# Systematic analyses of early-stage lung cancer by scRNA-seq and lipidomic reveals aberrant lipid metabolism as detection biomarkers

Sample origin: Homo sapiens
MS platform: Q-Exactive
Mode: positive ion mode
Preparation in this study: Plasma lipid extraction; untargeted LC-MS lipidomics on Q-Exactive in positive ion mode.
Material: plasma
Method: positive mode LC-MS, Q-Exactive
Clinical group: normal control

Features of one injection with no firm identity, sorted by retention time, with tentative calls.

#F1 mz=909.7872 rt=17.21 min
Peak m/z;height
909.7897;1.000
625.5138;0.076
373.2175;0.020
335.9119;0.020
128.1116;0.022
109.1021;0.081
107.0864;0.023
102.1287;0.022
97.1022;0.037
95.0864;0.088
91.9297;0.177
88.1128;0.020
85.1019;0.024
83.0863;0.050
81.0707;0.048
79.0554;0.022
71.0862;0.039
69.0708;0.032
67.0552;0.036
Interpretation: Tentative composition C57H106NaO6+. Class: Glycerolipids. Confidence 0.83.
Peaks: m/z 67.0552 C5H7+; m/z 69.0708 C5H9+; m/z 71.0862 C5H11+; m/z 79.0554 C6H7+; m/z 81.0707 C6H9+; m/z 83.0863 C6H11+; m/z 85.1019 C6H13+; m/z 95.0864 C7H11+; m/z 97.1022 C7H13+; m/z 107.0864 C8H11+; m/z 109.1021 C8H13+; m/z 909.7897 precursor

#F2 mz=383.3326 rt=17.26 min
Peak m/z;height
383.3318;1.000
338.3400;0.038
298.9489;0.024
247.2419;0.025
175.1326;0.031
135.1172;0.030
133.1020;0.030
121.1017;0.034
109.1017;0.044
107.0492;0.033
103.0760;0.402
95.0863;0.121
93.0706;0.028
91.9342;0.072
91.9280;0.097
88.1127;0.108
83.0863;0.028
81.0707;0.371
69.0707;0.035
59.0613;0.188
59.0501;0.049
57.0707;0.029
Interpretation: Tentative composition C27H43O+. A better scan would help confirm this.

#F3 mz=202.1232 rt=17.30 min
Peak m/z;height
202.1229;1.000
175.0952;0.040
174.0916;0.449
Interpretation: Tentatively 6-ethoxy-2,4-dimethylquinoline, CCOc1ccc2nc(C)cc(C)c2c1 (C13H15NO, [M+H]+). Class: Quinolines and derivatives. Confidence 0.67.
Peaks: m/z 174.0916 C11H12NO+ (loss of C2H4); m/z 202.1229 precursor
Possible structures for C13H15NO [M+H]+ (probability): 6-ethoxy-2,4-dimethylquinoline, CCOc1ccc2nc(C)cc(C)c2c1, p=0.67; other, p=0.33

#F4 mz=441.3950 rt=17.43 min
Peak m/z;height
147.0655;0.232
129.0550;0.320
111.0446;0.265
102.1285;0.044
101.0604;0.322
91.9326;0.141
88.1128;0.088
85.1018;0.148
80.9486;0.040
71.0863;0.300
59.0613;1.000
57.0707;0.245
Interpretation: Ion C27H53O4+, likely [M+H]+ of C27H52O4; structure open. Class: Fatty Acyls. Confidence 0.90.
Peaks: m/z 57.0707 C4H9+; m/z 71.0863 C5H11+; m/z 85.1018 C6H13+; m/z 101.0604 C5H9O2+; m/z 111.0446 C6H7O2+; m/z 129.0550 C6H9O3+; m/z 147.0655 C6H11O4+
Possible structures for C27H52O4 [M+H]+ (probability): CCCCCCCCCCCCCOC(=O)CCCCC(=O)OCCCCCCCC (in silico), p=0.14; other, p=0.86

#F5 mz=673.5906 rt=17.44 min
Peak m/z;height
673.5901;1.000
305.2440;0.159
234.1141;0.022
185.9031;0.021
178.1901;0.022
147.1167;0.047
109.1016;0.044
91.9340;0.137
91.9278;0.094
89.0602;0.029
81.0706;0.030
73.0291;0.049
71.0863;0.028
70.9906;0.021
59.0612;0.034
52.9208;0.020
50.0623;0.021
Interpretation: Tentative composition C47H77O2+. A better scan would help confirm this.

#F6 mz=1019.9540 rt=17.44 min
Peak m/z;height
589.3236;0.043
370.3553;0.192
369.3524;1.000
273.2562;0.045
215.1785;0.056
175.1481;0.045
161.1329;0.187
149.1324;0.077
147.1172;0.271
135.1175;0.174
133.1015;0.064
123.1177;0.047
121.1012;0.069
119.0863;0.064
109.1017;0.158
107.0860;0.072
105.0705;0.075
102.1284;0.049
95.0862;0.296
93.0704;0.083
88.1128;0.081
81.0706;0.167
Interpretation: [M+H]+ of C72H122O2; a weak lead is CC(C)CCCC(C)C1CCC2C3CC=C4CC(CCCCCCCCC=CCCCCCCCC(=O)OC5CCC6(C)C(=CCC7C6CCC6(C)C(C(C)CCCC(C)C)CCC76)C5)CCC4(C)C3CCC12C or something close to it. A better scan would help confirm this. Confidence 0.64.
Peaks: m/z 81.0706 C6H9+; m/z 93.0704 C7H9+; m/z 95.0862 C7H11+; m/z 105.0705 C8H9+; m/z 107.0860 C8H11+; m/z 109.1017 C8H13+; m/z 119.0863 C9H11+; m/z 121.1012 C9H13+; m/z 123.1177 C9H15+; m/z 133.1015 C10H13+; m/z 135.1175 C10H15+; m/z 147.1172 C11H15+; m/z 149.1324 C11H17+; m/z 161.1329 C12H17+; m/z 175.1481 C13H19+; m/z 369.3524 C27H45+
Possible structures for C72H122O2 [M+H]+ (probability): CC(C)CCCC(C)C1CCC2C3CC=C4CC(CCCCCCCCC=CCCCCCCCC(=O)OC5CCC6(C)C(=CCC7C6CCC6(C)C(C(C)CCCC(C)C)CCC76)C5)CCC4(C)C3CCC12C, p=0.64; other, p=0.36

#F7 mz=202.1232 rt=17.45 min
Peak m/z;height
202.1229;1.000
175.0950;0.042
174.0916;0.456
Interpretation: Tentatively 6-ethoxy-2,4-dimethylquinoline, CCOc1ccc2nc(C)cc(C)c2c1 (C13H15NO, [M+H]+). Class: Quinolines and derivatives. Confidence 0.67.
Peaks: m/z 174.0916 C11H12NO+ (loss of C2H4); m/z 202.1229 precursor
Possible structures for C13H15NO [M+H]+ (probability): 6-ethoxy-2,4-dimethylquinoline, CCOc1ccc2nc(C)cc(C)c2c1, p=0.67; other, p=0.33

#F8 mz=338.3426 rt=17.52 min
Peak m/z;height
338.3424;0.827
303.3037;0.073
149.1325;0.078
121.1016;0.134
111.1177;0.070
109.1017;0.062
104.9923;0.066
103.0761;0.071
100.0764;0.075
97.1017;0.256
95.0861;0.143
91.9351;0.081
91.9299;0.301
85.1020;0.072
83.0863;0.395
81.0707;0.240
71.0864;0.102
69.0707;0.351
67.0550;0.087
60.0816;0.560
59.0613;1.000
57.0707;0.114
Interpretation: Ion C22H44NO+, likely [M+H]+ of C22H43NO; structure open. Confidence 0.80.
Peaks: m/z 57.0707 C4H9+; m/z 60.0816 C3H10N+; m/z 67.0550 C5H7+; m/z 69.0707 C5H9+; m/z 71.0864 C5H11+; m/z 81.0707 C6H9+; m/z 83.0863 C6H11+; m/z 85.1020 C6H13+; m/z 95.0861 C7H11+; m/z 97.1017 C7H13+; m/z 100.0764 C5H10NO+; m/z 109.1017 C8H13+; m/z 111.1177 C8H15+; m/z 121.1016 C9H13+; m/z 149.1325 C11H17+ (loss of C11H27NO); m/z 338.3424 precursor

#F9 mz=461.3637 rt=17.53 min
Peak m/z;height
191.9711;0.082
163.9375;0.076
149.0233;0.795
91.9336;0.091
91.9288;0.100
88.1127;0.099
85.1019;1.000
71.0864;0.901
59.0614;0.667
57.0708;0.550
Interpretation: [M+H]+ of C29H48O4; a weak lead is CC(C)CCCCCCCCOC(=O)c1ccccc1C(=O)OCCCCCCCC(C)C or something close to it. Class: Benzene and substituted derivatives. Confidence 0.51.
Peaks: m/z 57.0708 C4H9+; m/z 71.0864 C5H11+; m/z 85.1019 C6H13+; m/z 149.0233 C8H5O3+
Possible structures for C29H48O4 [M+H]+ (probability): CC(C)CCCCCCCCOC(=O)c1ccccc1C(=O)OCCCCCCCC(C)C, p=0.08; 1-O-decyl 2-O-undecyl benzene-1,2-dicarboxylate, CCCCCCCCCCCOC(=O)c1ccccc1C(=O)OCCCCCCCCCC, p=0.08; CC(C)CCCCCCCCCCOC(=O)c1ccccc1C(=O)OCCCCCC(C)C, p=0.05; 1-O-decyl 2-O-(9-methyldecyl) benzene-1,2-dicarboxylate, CCCCCCCCCCOC(=O)c1ccccc1C(=O)OCCCCCCCCC(C)C, p=0.04; 2-O-(8-methylnonyl) 1-O-undecyl benzene-1,2-dicarboxylate, CCCCCCCCCCCOC(=O)c1ccccc1C(=O)OCCCCCCCC(C)C, p=0.03; other, p=0.72

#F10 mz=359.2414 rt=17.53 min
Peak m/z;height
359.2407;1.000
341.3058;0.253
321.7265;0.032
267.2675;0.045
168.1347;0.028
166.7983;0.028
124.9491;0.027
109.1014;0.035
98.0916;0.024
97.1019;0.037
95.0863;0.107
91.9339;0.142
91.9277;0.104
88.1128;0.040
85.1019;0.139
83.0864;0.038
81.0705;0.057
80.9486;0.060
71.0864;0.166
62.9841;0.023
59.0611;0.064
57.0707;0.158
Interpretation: Ion formula C17H36NaO6+; adduct and structure open. This ion alone may not settle the call.

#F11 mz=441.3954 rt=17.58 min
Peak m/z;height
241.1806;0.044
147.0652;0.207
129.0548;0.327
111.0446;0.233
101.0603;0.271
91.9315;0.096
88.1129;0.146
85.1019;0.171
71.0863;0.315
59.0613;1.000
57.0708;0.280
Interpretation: Ion C27H53O4+, likely [M+H]+ of C27H52O4; structure open. Class: Fatty Acyls. Confidence 0.90.
Peaks: m/z 57.0708 C4H9+; m/z 71.0863 C5H11+; m/z 85.1019 C6H13+; m/z 101.0603 C5H9O2+; m/z 111.0446 C6H7O2+; m/z 129.0548 C6H9O3+; m/z 147.0652 C6H11O4+; m/z 241.1806 C14H25O3+
Possible structures for C27H52O4 [M+H]+ (probability): CCCCCCCCCCCCCOC(=O)CCCCC(=O)OCCCCCCCC (in silico), p=0.14; other, p=0.86

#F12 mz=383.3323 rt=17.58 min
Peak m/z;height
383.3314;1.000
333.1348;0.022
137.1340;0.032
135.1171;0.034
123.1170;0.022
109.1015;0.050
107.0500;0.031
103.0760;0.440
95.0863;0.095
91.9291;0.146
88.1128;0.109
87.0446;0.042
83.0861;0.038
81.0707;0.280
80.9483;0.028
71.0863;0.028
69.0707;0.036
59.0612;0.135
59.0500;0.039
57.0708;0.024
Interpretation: Tentative composition C27H43O+. A better scan would help confirm this.

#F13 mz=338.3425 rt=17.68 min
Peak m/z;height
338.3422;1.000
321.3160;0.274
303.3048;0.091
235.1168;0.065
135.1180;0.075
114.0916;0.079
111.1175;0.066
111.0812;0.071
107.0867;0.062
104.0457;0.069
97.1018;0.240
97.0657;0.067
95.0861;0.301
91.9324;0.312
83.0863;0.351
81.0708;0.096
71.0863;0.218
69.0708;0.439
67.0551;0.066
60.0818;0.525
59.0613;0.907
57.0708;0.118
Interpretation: Ion C22H44NO+, likely [M+H]+ of C22H43NO; structure open. Confidence 0.81.
Peaks: m/z 57.0708 C4H9+; m/z 60.0818 C3H10N+; m/z 67.0551 C5H7+; m/z 69.0708 C5H9+; m/z 71.0863 C5H11+; m/z 81.0708 C6H9+; m/z 83.0863 C6H11+; m/z 95.0861 C7H11+; m/z 97.0657 C6H9O+; m/z 97.1018 C7H13+; m/z 107.0867 C8H11+; m/z 111.0812 C7H11O+; m/z 111.1175 C8H15+; m/z 114.0916 C6H12NO+; m/z 135.1180 C10H15+; m/z 303.3048 C22H39+ (loss of H2O + NH3); m/z 321.3160 C22H41O+ (loss of NH3); m/z 338.3422 precursor

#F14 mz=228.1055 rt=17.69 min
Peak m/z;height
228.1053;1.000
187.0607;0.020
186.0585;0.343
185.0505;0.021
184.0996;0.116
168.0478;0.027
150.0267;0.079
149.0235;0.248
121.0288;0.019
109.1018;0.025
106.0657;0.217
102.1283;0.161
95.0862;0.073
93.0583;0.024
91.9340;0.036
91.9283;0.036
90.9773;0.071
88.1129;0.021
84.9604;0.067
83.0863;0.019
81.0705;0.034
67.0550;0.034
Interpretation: Tentative composition C11H18NO2S+. This spectrum alone may not be enough to confirm it.

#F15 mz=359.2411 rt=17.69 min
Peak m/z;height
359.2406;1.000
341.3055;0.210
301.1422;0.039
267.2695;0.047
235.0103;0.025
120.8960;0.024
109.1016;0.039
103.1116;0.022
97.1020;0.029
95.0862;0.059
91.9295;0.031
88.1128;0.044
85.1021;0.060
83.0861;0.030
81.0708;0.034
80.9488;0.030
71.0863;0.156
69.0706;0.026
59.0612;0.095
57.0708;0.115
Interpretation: Ion C17H36NaO6+, likely [M+Na]+ of C17H36O6; structure open. Class: Organooxygen compounds. This ion alone may not settle the call. Confidence 0.86.
Peaks: m/z 57.0708 C4H9+; m/z 69.0706 C5H9+; m/z 71.0863 C5H11+; m/z 81.0708 C6H9+; m/z 83.0861 C6H11+; m/z 85.1021 C6H13+; m/z 95.0862 C7H11+; m/z 97.1020 C7H13+; m/z 103.1116 C6H15O+; m/z 109.1016 C8H13+; m/z 359.2406 precursor

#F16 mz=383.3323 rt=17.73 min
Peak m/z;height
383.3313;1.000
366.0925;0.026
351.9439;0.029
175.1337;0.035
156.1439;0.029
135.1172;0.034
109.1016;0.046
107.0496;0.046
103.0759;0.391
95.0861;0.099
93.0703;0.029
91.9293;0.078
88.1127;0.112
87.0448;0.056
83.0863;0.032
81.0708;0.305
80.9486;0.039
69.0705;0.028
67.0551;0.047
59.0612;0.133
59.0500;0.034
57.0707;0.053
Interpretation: Tentative composition C27H43O+. This spectrum alone may not be enough to confirm it.

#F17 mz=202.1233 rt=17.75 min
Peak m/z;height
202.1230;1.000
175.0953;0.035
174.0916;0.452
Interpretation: Tentatively 6-ethoxy-2,4-dimethylquinoline, CCOc1ccc2nc(C)cc(C)c2c1 (C13H15NO, [M+H]+). Class: Quinolines and derivatives. Confidence 0.67.
Peaks: m/z 174.0916 C11H12NO+ (loss of C2H4); m/z 202.1230 precursor
Possible structures for C13H15NO [M+H]+ (probability): 6-ethoxy-2,4-dimethylquinoline, CCOc1ccc2nc(C)cc(C)c2c1, p=0.67; other, p=0.33

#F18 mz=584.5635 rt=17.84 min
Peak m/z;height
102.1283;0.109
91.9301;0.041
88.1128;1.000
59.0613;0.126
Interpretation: By mass alone: 102.1283 C6H16N+, 88.1128 C5H14N+. Ranked ion formulas (unconfirmed): C36H74NO4+, score 0.62. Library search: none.

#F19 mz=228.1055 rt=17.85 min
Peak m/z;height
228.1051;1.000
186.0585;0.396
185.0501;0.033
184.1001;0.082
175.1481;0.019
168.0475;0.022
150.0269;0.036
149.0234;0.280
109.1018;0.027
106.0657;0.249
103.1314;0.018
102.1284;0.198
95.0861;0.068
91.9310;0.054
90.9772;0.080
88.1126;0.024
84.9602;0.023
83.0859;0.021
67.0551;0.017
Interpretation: Tentative composition C11H18NO2S+. This spectrum alone may not be enough to confirm it. Confidence 0.79.
Peaks: m/z 67.0551 C5H7+ (loss of C6H11NO2S); m/z 83.0859 C6H11+ (loss of C5H7NO2S); m/z 88.1126 C5H14N+ (loss of C6H4O2S); m/z 95.0861 C7H11+ (loss of C4H7NO2S); m/z 106.0657 C7H8N+ (loss of C4H10O2S); m/z 109.1018 C8H13+ (loss of C3H5NO2S); m/z 168.0475 C8H10NOS+ (loss of C3H8O); m/z 186.0585 C8H12NO2S+ (loss of C3H6); m/z 228.1051 precursor

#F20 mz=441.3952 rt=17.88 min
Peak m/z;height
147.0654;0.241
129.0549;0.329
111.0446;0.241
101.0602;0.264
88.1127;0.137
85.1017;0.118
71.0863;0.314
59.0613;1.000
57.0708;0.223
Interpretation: Ion C27H53O4+, likely [M+H]+ of C27H52O4; structure open. Class: Fatty Acyls. Confidence 0.90.
Peaks: m/z 57.0708 C4H9+; m/z 71.0863 C5H11+; m/z 85.1017 C6H13+; m/z 101.0602 C5H9O2+; m/z 111.0446 C6H7O2+; m/z 129.0549 C6H9O3+; m/z 147.0654 C6H11O4+
Possible structures for C27H52O4 [M+H]+ (probability): CCCCCCCCCCCCCOC(=O)CCCCC(=O)OCCCCCCCC (in silico), p=0.14; other, p=0.86

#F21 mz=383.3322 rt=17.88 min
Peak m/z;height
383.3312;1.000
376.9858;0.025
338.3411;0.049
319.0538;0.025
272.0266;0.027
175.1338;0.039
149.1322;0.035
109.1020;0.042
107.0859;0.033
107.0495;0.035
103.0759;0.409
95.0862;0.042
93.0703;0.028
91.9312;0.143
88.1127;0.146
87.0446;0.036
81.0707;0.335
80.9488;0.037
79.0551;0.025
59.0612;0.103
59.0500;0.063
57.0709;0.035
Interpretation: By mass alone: 109.1020 C8H13+, 107.0859 C8H11+, 95.0862 C7H11+, 93.0703 C7H9+, 88.1127 C5H14N+, 87.0446 C4H7O2+, 81.0707 C6H9+, 79.0551 C6H7+, 59.0612 C2H7N2+, 59.0500 C3H7O+, 57.0709 C4H9+. No confident formula. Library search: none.

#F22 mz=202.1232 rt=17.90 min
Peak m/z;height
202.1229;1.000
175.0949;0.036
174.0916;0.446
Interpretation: Tentatively 6-ethoxy-2,4-dimethylquinoline, CCOc1ccc2nc(C)cc(C)c2c1 (C13H15NO, [M+H]+). Class: Quinolines and derivatives. Confidence 0.67.
Peaks: m/z 174.0916 C11H12NO+ (loss of C2H4); m/z 202.1229 precursor
Possible structures for C13H15NO [M+H]+ (probability): 6-ethoxy-2,4-dimethylquinoline, CCOc1ccc2nc(C)cc(C)c2c1, p=0.67; other, p=0.33
